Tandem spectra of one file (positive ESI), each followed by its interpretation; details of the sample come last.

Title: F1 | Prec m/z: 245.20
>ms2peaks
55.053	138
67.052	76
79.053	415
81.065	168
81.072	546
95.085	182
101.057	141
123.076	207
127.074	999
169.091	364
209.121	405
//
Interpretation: Likely inorganic or metal-containing ion. This scan alone may not settle the call. tR 6.1 min.

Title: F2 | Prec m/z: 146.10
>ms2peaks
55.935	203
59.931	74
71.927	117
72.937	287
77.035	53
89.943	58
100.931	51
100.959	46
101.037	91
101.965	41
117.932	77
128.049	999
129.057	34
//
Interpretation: Likely inorganic or metal-containing ion. This scan alone may not settle the call. tR 6.1 min.

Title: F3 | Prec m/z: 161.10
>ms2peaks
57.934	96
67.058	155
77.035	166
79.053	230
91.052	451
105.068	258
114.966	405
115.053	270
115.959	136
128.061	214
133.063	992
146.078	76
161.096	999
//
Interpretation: Likely inorganic or metal-containing ion. This scan alone may not settle the call. tR 6.1 min.

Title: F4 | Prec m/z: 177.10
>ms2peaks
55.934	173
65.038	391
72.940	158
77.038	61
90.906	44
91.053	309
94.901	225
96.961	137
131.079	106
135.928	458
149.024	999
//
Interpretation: Likely inorganic or metal-containing ion. This scan alone may not settle the call. tR 6.1 min.

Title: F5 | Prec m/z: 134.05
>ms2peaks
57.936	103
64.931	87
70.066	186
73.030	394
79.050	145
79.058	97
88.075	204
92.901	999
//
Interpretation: Likely inorganic or metal-containing ion. This scan alone may not settle the call. tR 6.1 min.

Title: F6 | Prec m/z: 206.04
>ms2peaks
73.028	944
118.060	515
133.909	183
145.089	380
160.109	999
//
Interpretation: Likely siloxane background ion. This scan alone may not settle the call. tR 6.1 min.

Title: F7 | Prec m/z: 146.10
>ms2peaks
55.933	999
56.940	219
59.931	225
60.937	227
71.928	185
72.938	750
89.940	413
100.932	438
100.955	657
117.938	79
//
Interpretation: Likely inorganic or metal-containing ion. tR 6.1 min.

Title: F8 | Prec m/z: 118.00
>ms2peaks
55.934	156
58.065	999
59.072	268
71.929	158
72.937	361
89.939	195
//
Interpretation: Likely inorganic or metal-containing ion. tR 6.1 min.

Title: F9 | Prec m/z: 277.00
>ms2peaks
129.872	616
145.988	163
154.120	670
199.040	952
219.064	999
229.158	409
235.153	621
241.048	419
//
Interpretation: Likely inorganic or metal-containing ion. This scan alone may not settle the call. tR 6.1 min.

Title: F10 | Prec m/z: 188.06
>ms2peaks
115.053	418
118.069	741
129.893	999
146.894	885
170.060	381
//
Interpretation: Likely inorganic or metal-containing ion. This scan alone may not settle the call. tR 6.1 min.

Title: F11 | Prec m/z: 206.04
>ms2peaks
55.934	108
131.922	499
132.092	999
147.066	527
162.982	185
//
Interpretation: Likely siloxane background ion. This scan alone may not settle the call. tR 6.1 min.

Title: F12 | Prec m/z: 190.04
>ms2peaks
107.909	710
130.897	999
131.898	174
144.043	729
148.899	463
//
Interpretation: Likely inorganic or metal-containing ion. This scan alone may not settle the call. tR 6.1 min.

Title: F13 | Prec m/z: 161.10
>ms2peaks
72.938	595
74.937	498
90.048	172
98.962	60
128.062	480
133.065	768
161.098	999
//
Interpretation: Likely inorganic or metal-containing ion. This scan alone may not settle the call. tR 6.1 min.

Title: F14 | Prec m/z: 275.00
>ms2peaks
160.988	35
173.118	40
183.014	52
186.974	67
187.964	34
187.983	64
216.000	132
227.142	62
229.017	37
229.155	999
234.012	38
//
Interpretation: Likely inorganic or metal-containing ion. This scan alone may not settle the call. tR 6.1 min.

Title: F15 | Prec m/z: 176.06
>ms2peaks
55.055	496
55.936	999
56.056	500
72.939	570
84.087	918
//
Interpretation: Likely inorganic or metal-containing ion. This scan alone may not settle the call. tR 6.1 min.

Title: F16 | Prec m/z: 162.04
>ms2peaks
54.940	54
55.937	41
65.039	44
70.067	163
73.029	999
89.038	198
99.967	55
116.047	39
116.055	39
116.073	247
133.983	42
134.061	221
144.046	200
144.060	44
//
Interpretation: By mass alone: 89.038 C7H5+, 73.029 C3H5O2+. tR 6.1 min.

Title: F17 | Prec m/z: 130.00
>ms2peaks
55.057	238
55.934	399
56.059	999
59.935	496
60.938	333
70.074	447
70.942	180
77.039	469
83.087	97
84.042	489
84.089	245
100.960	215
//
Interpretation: Likely inorganic or metal-containing ion. This scan alone may not settle the call. tR 6.1 min.

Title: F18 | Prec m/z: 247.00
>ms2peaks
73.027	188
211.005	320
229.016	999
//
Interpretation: Likely inorganic or metal-containing ion. This scan alone may not settle the call. tR 6.1 min.

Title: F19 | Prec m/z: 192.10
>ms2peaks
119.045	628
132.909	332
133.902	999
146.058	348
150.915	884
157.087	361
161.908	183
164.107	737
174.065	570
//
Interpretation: Likely inorganic or metal-containing ion. This scan alone may not settle the call. tR 6.1 min.

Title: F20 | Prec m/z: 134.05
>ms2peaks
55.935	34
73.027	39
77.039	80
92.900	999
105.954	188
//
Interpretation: Likely inorganic or metal-containing ion. tR 6.1 min.

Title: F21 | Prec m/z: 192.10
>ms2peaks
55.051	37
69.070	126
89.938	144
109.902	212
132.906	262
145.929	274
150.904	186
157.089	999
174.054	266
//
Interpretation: Likely inorganic or metal-containing ion. This scan alone may not settle the call. tR 6.1 min.

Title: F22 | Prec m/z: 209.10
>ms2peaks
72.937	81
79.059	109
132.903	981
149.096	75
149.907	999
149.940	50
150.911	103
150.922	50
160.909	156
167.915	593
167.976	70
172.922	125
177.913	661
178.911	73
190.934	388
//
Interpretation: Likely inorganic or metal-containing ion. tR 6.1 min.

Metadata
Organism: Mus musculus
Acquired on: ABI Sciex 5600 TripleTOF
Genotype: Ahr heterozygous (Ahr+/-)
Treatment: none (chow diet)
Material: serum
Sample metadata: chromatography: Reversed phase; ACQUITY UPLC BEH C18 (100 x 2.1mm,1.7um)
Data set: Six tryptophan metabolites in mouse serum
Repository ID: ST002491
